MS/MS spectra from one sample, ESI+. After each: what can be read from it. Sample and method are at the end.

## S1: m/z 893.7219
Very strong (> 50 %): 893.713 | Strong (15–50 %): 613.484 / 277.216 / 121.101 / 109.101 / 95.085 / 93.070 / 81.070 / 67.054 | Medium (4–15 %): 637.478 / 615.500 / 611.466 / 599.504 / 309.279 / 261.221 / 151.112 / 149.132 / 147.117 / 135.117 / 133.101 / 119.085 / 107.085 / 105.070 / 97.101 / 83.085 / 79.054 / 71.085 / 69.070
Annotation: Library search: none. No confident formula. By mass alone: 151.112 C10H15O+, 149.132 C11H17+, 147.117 C11H15+, 135.117 C10H15+, 133.101 C10H13+, 121.101 C9H13+, 119.085 C9H11+, 109.101 C8H13+, 107.085 C8H11+, 105.070 C8H9+, 97.101 C7H13+, 95.085 C7H11+, 93.070 C7H9+, 83.085 C6H11+, 81.070 C6H9+, 79.054 C6H7+, 71.085 C5H11+, 69.070 C5H9+, 67.054 C5H7+. RT 669 s.

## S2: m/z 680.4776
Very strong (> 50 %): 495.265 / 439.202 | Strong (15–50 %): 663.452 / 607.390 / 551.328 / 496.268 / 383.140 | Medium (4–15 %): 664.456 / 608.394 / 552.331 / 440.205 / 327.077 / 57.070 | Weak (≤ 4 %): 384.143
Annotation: [M+NH4]+ of C42H63O4P, probably Tris(2,4-di-tert-butylphenyl)phosphate, CC(C)(C)c1ccc(OP(=O)(Oc2ccc(C(C)(C)C)cc2C(C)(C)C)Oc2ccc(C(C)(C)C)cc2C(C)(C)C)c(C(C)(C)C)c1. Class: Organic phosphoric acids and derivatives. Confidence 0.86. RT 670 s.
Peak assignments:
- 663.452 C42H64O4P+ loss of NH3
- 607.390 C38H56O4P+ loss of C4H11N
- 551.328 C34H48O4P+
- 495.265 C30H40O4P+
- 439.202 C26H32O4P+
- 383.140 C22H24O4P+
- 327.077 C18H16O4P+
- 57.070 C4H9+
Possible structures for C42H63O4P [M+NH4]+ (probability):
- Tris(2,4-di-tert-butylphenyl)phosphate, CC(C)(C)c1ccc(OP(=O)(Oc2ccc(C(C)(C)C)cc2C(C)(C)C)Oc2ccc(C(C)(C)C)cc2C(C)(C)C)c(C(C)(C)C)c1 0.86
- other 0.14

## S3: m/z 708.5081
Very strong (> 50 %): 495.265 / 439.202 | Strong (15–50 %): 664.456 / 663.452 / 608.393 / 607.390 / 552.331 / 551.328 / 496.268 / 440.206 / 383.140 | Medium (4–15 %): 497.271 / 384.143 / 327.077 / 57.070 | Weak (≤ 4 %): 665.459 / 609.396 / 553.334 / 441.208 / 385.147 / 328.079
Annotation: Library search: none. Formula candidates: C46H66N3O3+, score 0.15. Mass differences fit C2H7N to 663.452. By mass alone: 57.070 C4H9+. RT 670 s.

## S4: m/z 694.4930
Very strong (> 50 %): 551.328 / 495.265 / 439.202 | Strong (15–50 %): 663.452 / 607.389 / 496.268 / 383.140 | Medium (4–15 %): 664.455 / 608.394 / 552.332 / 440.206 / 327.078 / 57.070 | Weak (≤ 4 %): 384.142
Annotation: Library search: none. No confident formula. Mass differences fit CH5N to 663.452. By mass alone: 57.070 C4H9+. RT 672 s.

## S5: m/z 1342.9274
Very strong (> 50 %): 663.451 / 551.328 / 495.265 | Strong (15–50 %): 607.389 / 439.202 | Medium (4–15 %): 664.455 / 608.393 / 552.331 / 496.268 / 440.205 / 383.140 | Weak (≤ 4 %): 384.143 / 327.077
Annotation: Tentative composition C84H130NO8P2+. This ion alone may not settle the call. Some main peaks are unassigned, so the spectrum may be mixed. RT 673 s.

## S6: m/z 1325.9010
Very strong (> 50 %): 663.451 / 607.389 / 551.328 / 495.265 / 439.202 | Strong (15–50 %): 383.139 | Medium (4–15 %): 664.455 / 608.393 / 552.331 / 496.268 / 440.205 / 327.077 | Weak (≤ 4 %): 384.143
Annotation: Tentative composition C84H127O8P2+. This ion alone may not settle the call. Some main peaks are unassigned, so the spectrum may be mixed. RT 674 s.

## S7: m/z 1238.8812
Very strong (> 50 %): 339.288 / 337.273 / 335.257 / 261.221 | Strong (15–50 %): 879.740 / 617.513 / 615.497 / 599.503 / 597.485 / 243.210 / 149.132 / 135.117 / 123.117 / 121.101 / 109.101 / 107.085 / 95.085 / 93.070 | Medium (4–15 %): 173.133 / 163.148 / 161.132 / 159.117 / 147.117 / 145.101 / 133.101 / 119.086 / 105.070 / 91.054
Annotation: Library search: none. No confident formula. By mass alone: 173.133 C13H17+, 163.148 C12H19+, 161.132 C12H17+, 159.117 C12H15+, 149.132 C11H17+, 147.117 C11H15+, 145.101 C11H13+, 135.117 C10H15+, 133.101 C10H13+, 123.117 C9H15+, 121.101 C9H13+, 119.086 C9H11+, 109.101 C8H13+, 107.085 C8H11+, 105.070 C8H9+, 95.085 C7H11+, 93.070 C7H9+, 91.054 C7H7+. RT 674 s.

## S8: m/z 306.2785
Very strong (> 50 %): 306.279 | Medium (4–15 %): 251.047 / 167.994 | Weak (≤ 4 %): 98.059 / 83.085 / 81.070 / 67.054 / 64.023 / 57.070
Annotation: Tentative composition C20H36NO+. RT 675 s.

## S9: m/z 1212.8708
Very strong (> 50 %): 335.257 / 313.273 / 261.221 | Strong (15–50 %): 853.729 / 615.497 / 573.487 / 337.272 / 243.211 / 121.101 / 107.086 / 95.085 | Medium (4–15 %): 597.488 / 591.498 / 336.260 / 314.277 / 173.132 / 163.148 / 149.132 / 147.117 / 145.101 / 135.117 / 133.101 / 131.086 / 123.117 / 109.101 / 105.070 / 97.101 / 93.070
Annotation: [M+NH4]+ of C64H122O17S; a weak lead is CCCCCCCCCCCCCCCCCC(=O)OC1C(O)C(CO)OC(OC2OC(CO)C(O)C(O)C2OS(=O)(=O)O)C1OC(=O)C(C)CC(C)CC(C)CC(C)CC(C)CC(C)C(O)CCCCCCCCCCCCCCC or something close to it. Confidence 0.51. RT 675 s.
Peak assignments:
- 853.729 C52H101O6S+
- 337.272 C21H37O3+
- 335.257 C21H35O3+
- 313.273 C19H37O3+
- 261.221 C18H29O+
- 243.211 C18H27+
- 173.132 C13H17+
- 163.148 C12H19+
- 149.132 C11H17+
- 147.117 C11H15+
- 145.101 C11H13+
- 135.117 C10H15+
- 133.101 C10H13+
- 131.086 C10H11+
- 123.117 C9H15+
- 121.101 C9H13+
- 109.101 C8H13+
- 107.086 C8H11+
- 105.070 C8H9+
- 97.101 C7H13+
- 95.085 C7H11+
- 93.070 C7H9+

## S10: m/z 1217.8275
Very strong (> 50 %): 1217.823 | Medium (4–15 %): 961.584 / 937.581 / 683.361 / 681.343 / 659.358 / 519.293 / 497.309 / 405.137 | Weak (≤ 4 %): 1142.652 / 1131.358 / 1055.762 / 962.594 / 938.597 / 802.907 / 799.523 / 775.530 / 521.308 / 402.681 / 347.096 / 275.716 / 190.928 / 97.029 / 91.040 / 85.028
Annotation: Tentative composition C64H122NaO17S+. This ion alone may not settle the call. RT 677 s.

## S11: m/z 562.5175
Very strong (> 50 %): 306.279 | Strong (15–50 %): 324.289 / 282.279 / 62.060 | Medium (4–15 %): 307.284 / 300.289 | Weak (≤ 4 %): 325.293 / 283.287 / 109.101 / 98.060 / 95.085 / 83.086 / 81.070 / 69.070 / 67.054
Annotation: Likely formula C36H67NO3 ([M+H]+, ion C36H68NO3+). Class: Fatty Acyls. Confidence 0.78. RT 677 s.
Peak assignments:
- 324.289 C20H38NO2+
- 306.279 C20H36NO+
- 300.289 C18H38NO2+
- 282.279 C18H36NO+
- 62.060 C2H8NO+
Possible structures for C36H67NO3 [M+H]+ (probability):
- CCCCCC=CCC=CCCCCCCCC(=O)NCCOC(=O)CCCCCCCCCCCCCCC (in silico) 0.15
- N-hexadecanoyl-N-(2-hydroxyethyl)octadeca-9,12-dienamide, CCCCCC=CCC=CCCCCCCCC(=O)N(CCO)C(=O)CCCCCCCCCCCCCCC 0.07
- 2-(hexadecanoylamino)ethyl (9Z,12Z)-octadeca-9,12-dienoate, CCCCCC=CCC=CCCCCCCCC(=O)OCCNC(=O)CCCCCCCCCCCCCCC 0.06
- other 0.72

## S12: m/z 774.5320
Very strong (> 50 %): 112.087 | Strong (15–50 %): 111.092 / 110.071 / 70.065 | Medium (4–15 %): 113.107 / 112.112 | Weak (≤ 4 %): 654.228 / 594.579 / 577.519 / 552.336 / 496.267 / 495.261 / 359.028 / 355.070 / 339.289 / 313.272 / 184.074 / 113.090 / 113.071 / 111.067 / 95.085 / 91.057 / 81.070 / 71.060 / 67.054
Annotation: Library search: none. No confident formula. By mass alone: 113.107 C6H13N2+, 112.112 C7H14N+, 112.087 C5H10N3+, 111.092 C6H11N2+, 110.071 C5H8N3+, 70.065 C4H8N+. Commonly read as 110.071 (histidine immonium), 70.065 (proline immonium), though other structures fit. RT 678 s.

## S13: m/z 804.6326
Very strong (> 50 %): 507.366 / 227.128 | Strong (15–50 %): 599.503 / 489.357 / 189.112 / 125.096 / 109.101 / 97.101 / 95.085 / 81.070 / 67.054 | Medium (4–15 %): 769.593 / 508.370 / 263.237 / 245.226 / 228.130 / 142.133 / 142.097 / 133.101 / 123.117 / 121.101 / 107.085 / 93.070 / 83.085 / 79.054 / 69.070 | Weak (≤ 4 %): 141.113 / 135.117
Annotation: Tentative composition C48H86NO8+. RT 680 s.
Peak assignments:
- 599.503 C39H67O4+
- 507.366 C30H51O6+
- 489.357 C30H49O5+
- 263.237 C18H31O+
- 245.226 C18H29+
- 227.128 C12H19O4+
- 189.112 C9H17O4+
- 133.101 C10H13+
- 125.096 C8H13O+
- 123.117 C9H15+
- 121.101 C9H13+
- 109.101 C8H13+
- 107.085 C8H11+
- 97.101 C7H13+
- 95.085 C7H11+
- 93.070 C7H9+
- 83.085 C6H11+
- 81.070 C6H9+
- 79.054 C6H7+
- 69.070 C5H9+
- 67.054 C5H7+

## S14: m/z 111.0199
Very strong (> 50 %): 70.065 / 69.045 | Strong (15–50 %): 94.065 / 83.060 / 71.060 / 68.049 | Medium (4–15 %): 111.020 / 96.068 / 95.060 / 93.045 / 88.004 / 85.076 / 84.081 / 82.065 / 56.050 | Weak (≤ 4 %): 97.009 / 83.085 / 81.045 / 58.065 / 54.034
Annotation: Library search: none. No confident formula. RT 681 s.

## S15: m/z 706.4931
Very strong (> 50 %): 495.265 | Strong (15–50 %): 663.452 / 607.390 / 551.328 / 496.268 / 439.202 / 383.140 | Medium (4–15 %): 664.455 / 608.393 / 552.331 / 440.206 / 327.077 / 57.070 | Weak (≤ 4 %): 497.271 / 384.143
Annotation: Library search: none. Formula candidates: C46H64N3O3+, score 0.33. By mass alone: 57.070 C4H9+. RT 682 s.

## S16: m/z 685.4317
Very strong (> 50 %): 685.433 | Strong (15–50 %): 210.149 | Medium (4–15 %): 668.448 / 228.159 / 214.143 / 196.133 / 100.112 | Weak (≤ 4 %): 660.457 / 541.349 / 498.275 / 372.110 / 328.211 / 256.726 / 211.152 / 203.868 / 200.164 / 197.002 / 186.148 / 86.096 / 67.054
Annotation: Tentative composition C42H63NaO4P+. This ion alone may not settle the call. RT 684 s.

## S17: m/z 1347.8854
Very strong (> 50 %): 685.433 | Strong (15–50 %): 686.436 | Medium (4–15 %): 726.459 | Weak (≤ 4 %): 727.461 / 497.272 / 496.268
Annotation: Tentative composition C84H126NaO8P2+. This ion alone may not settle the call. Some main peaks are unassigned, so the spectrum may be mixed. RT 684 s.

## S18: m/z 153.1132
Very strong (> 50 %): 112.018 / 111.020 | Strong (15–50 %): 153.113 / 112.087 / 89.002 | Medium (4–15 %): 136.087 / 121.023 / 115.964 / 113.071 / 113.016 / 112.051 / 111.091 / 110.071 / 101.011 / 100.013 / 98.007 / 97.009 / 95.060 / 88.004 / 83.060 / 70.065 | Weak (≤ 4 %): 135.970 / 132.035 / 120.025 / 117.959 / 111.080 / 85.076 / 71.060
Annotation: The ion is C7H13N4+. This scan alone may not settle the call. Some main peaks are unassigned, so the spectrum may be mixed. RT 685 s.

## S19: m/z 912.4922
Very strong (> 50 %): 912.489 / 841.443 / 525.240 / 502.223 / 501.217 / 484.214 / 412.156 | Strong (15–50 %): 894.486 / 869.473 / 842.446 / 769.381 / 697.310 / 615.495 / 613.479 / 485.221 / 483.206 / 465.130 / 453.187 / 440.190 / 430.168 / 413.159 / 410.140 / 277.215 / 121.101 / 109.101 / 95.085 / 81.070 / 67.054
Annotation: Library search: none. No confident formula. By mass alone: 121.101 C9H13+, 109.101 C8H13+, 95.085 C7H11+, 81.070 C6H9+, 67.054 C5H7+. RT 685 s.

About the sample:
Species: Alternaria
MS platform: Q Exactive
Material: fungal culture extract
Extract: ethyl acetate
Method: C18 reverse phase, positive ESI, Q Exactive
Time: 3 weeks
Data set: Chemical and Genetic Fungal Diversity
Accession: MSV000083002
